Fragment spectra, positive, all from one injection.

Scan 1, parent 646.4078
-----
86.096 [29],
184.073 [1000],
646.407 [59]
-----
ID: Ion formula probably C33H61NO9P+. RT = 3.5 min Energy setting: 30.
Peak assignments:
- 646.407: C33H61NO9P+ (precursor)
- 184.073: C5H15NO4P+

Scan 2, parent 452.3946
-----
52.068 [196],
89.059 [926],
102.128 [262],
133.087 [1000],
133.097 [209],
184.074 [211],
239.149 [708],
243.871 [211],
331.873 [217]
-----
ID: Ion formula probably C24H54NO6+. A better scan would help confirm this. The spectrum may be mixed. RT = 3.6 min Energy setting: 30.

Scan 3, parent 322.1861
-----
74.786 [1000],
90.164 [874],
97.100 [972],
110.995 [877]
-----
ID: The ion is C14H28NO7+. A better scan would help confirm this. Some main peaks are unassigned, so the spectrum may be mixed. RT = 3.5 min Energy setting: 30.

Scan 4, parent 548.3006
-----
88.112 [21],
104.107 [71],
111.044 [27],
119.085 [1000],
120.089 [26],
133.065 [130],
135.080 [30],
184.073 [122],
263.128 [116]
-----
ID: Ion formula probably C33H42NO6+. RT = 3.6 min Energy setting: 30.
Peak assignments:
- 263.128: C15H19O4+
- 184.073: C9H12O4+•
- 133.065: C9H9O+
- 119.085: C9H11+

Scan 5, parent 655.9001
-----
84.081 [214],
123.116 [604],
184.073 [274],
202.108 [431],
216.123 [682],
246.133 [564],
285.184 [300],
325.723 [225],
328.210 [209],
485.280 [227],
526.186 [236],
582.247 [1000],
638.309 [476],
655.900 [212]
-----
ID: Small ions: 123.116 C9H15+, 84.081 C5H10N+. Often a marker: 84.081 (lysine or pipecolate immonium); isomers are possible. The spectrum may be mixed. RT = 3.5 min Energy setting: 30.

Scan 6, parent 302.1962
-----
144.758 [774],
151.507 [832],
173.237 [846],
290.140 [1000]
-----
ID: Ion formula probably C15H28NO5+. A better scan would help confirm this. Some main peaks are unassigned, so the spectrum may be mixed. RT = 3.6 min Energy setting: 30.

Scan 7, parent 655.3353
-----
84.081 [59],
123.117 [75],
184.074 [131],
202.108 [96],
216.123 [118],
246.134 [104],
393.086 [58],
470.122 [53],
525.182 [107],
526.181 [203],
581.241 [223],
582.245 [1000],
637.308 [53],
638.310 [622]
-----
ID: Ion formula probably C32H57KO9P+. This ion alone may not settle the call. Some main peaks are unassigned, so the spectrum may be mixed. RT = 3.6 min Energy setting: 30.

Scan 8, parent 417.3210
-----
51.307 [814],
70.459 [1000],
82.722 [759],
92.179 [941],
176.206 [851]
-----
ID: The ion is C23H45O6+. This ion alone may not settle the call. Some main peaks are unassigned, so the spectrum may be mixed. The spectrum may be mixed. RT = 3.6 min Energy setting: 30.

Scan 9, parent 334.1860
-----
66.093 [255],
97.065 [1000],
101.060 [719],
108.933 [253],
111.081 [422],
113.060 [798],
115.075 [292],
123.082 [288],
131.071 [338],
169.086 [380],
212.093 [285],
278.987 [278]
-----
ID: C15H28NO7+; most likely C15H24O7 as [M+NH4]+. No structure assigned. RT = 3.6 min Energy setting: 30.
Peak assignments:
- 169.086: C9H13O3+
- 131.071: C6H11O3+
- 115.075: C6H11O2+
- 113.060: C6H9O2+
- 111.081: C7H11O+
- 101.060: C5H9O2+
- 97.065: C6H9O+

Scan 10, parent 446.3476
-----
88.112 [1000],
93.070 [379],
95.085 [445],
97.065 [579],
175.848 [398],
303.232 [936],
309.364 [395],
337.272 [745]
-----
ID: Ion formula probably C24H48NO6+. This ion alone may not settle the call. The spectrum may be mixed. RT = 3.6 min Energy setting: 30.
Peak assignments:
- 337.272: C21H37O3+
- 97.065: C6H9O+
- 95.085: C7H11+
- 93.070: C7H9+
- 88.112: C5H14N+

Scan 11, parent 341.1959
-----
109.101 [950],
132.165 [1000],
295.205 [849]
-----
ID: Ion formula probably C18H29O6+. This ion alone may not settle the call. The spectrum may be mixed. RT = 3.5 min Energy setting: 30.

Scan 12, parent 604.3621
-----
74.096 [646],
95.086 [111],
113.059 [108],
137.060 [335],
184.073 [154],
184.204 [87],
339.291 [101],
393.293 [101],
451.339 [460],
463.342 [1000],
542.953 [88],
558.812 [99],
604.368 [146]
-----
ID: Ion formula probably C30H55NO9P+. The call may need more than this one scan. RT = 3.6 min Energy setting: 30.
Peak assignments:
- 463.342: C28H47O5+
- 339.291: C24H37N+•
- 184.073: C5H15NO4P+
- 137.060: C8H9O2+
- 113.059: C6H9O2+
- 95.086: C7H11+
- 74.096: C4H12N+

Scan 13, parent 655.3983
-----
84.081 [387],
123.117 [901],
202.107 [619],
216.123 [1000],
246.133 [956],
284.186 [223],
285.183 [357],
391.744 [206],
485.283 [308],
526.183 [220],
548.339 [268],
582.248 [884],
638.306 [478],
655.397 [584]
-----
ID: Small ions: 123.117 C9H15+, 84.081 C5H10N+. Often a marker: 84.081 (lysine or pipecolate immonium); isomers are possible. The spectrum may be mixed. RT = 3.5 min Energy setting: 30.

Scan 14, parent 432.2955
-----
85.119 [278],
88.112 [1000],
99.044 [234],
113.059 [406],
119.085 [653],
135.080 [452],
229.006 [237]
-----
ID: Tentative formulas, best first: C22H42NO7+ (68% of fragment height). Under C22H42NO7+: fragments: 135.080 C9H11O+, 119.085 C9H11+, 113.059 C6H9O2+, 99.044 C5H7O2+. The spectrum may be mixed. RT = 3.6 min Energy setting: 30.

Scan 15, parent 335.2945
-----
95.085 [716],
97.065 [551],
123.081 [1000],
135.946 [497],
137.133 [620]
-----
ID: Ion formula probably C22H39O2+. RT = 3.6 min Energy setting: 30.
Peak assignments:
- 137.133: C10H17+
- 123.081: C8H11O+
- 97.065: C6H9O+
- 95.085: C7H11+

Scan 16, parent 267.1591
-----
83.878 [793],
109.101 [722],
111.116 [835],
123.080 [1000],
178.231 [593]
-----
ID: Ion formula probably C15H23O4+. The spectrum may be mixed. RT = 3.5 min Energy setting: 30.
Peak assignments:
- 123.080: C8H11O+
- 111.116: C8H15+
- 109.101: C8H13+

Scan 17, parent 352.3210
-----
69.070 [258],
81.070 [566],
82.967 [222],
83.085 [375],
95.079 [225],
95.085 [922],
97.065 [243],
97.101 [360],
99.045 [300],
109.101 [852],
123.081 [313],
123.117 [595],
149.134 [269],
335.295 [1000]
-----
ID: C22H42NO2+; most likely C22H38O2 as [M+NH4]+. No structure assigned. RT = 3.5 min Energy setting: 30.
Peak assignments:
- 335.295: C22H39O2+ (loss of NH3)
- 123.117: C9H15+
- 123.081: C8H11O+
- 109.101: C8H13+
- 99.045: C5H7O2+
- 97.101: C7H13+
- 97.065: C6H9O+
- 95.085: C7H11+
- 83.085: C6H11+
- 81.070: C6H9+
- 69.070: C5H9+

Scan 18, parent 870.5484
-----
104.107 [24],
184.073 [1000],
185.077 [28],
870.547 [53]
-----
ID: Ion formula probably C46H81NO12P+. RT = 3.5 min Energy setting: 30.
Possible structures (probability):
- 0.15 CCCCCC(O)C=CC1C(=O)CC(O)C1CCCCCCC(=O)OC(COC(=O)CCCCCCCCc1oc(CCC)c(C)c1C)COP(=O)(O)OCC[N+](C)(C)C as [M+H]+
- 0.08 CCCCCC(O)C=CC1C(=O)CC(O)C1CCCCCCC(=O)OCC(COP(=O)(O)OCC[N+](C)(C)C)OC(=O)CCCCCCCCc1oc(CCC)c(C)c1C as [M+H]+
- 0.03 CCC=CCC(C=CC1C2CC(OO2)C1CC=CCCCC(=O)OC(COC(=O)CCCCCCCC=CCCCCCCCC)COP(=O)([O-])OCC[N+](C)(C)C)OO as [M+H]+
- 0.74 none of these
Peak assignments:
- 870.547: C46H81NO12P+ (precursor)
- 184.073: C5H15NO4P+

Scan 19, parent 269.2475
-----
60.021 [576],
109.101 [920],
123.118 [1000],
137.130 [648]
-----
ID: Ion formula probably C17H33O2+. A better scan would help confirm this. The spectrum may be mixed. RT = 3.6 min Energy setting: 30.

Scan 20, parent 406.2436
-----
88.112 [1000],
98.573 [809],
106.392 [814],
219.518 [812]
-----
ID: Ion formula probably C19H36NO8+. This ion alone may not settle the call. Some main peaks are unassigned, so the spectrum may be mixed. RT = 3.6 min Energy setting: 30.

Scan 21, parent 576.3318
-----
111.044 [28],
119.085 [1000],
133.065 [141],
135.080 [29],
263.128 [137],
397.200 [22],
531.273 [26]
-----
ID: Tentative formulas, best first: C35H46NO6+ (96% of fragment height). Under C35H46NO6+: assigned ions: 263.128 C15H19O4+, 133.065 C9H9O+, 119.085 C9H11+. RT = 3.6 min Energy setting: 30.

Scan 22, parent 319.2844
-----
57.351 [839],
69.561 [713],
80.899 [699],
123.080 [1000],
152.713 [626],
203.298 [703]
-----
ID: The ion is C18H39O4+. A better scan would help confirm this. Some main peaks are unassigned, so the spectrum may be mixed. RT = 3.6 min Energy setting: 30.

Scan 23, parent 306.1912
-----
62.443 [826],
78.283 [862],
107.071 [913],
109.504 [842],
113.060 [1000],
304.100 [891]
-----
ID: The ion is C14H28NO6+. A better scan would help confirm this. Some main peaks are unassigned, so the spectrum may be mixed. RT = 3.6 min Energy setting: 30.

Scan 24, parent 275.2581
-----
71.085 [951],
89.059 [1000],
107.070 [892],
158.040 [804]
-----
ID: Tentatively 2-(2-dodecoxyethoxy)ethanol, CCCCCCCCCCCCOCCOCCO or a related isomer (C16H34O3, [M+H]+). RT = 3.6 min Energy setting: 30.
Possible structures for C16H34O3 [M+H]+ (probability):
- 0.52 2-(2-dodecoxyethoxy)ethanol, CCCCCCCCCCCCOCCOCCO
- 0.48 none of these
Peak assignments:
- 107.070: C4H11O3+
- 71.085: C5H11+

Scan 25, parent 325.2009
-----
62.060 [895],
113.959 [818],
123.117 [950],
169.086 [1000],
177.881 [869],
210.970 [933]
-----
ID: The ion is C18H29O5+. A better scan would help confirm this. Some main peaks are unassigned, so the spectrum may be mixed. The spectrum may be mixed. RT = 3.5 min Energy setting: 30.

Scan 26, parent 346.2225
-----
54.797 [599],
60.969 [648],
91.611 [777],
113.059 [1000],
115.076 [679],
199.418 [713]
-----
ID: The ion is C17H32NO6+. A better scan would help confirm this. Some main peaks are unassigned, so the spectrum may be mixed. RT = 3.6 min Energy setting: 30.

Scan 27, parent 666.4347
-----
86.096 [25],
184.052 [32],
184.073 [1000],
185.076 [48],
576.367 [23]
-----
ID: A weak lead: PC 25:1;O2, C33H64NO10P, [M+H]+. RT = 3.6 min Energy setting: 30.
Peak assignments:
- 184.073: C5H15NO4P+

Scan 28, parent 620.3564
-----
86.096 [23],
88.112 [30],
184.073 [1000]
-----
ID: Tentative formulas, best first: C30H55NO10P+ (100% of fragment height). The spectrum may be mixed. RT = 3.6 min Energy setting: 30.

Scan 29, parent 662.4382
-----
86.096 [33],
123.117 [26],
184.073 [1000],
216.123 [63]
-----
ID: Probably PS O-28:2, C34H64NO9P, as [M+H]+. The spectrum may be mixed. RT = 3.6 min Energy setting: 30.
Peak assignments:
- 216.123: C10H18NO4+
- 184.073: C5H15NO4P+

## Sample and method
Organism or sample type: Caenorhabditis elegans
Mass spectrometer: Thermo Orbitrap ID-X Tribrid
Method: positive mode lipidomics, C18
Material: whole worms (day 1 adults)
Medium: NGM plates with OP50, 51 mM NaCl
Genotype: osm-8(dr170) mutant
Time: day 1 adult
Run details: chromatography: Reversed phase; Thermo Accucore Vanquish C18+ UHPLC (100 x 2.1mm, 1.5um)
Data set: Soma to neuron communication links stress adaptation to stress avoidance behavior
